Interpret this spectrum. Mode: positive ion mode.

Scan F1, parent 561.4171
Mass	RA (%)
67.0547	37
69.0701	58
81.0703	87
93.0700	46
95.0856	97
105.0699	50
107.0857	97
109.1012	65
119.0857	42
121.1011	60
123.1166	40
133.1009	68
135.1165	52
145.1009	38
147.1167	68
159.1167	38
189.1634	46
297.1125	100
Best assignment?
Small ions: 159.1167 C12H15+, 147.1167 C11H15+, 145.1009 C11H13+, 123.1166 C9H15+, 119.0857 C9H11+, 109.1012 C8H13+, 107.0857 C8H11+, 105.0699 C8H9+, 95.0856 C7H11+, 93.0700 C7H9+, 81.0703 C6H9+, 69.0701 C5H9+, 67.0547 C5H7+. Retention 480 s.

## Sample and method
Organism or sample type: Euphorbiaceae
Acquired on: Q-Exactive Plus
Preparation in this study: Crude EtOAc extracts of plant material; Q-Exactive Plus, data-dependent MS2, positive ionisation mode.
Run details: material: plant crude extract; method: Q-Exactive Plus, ddMS2, positive mode; setting: New Caledonia; extract: ethyl acetate
Study: New Caledonian Euphorbiaceae part1
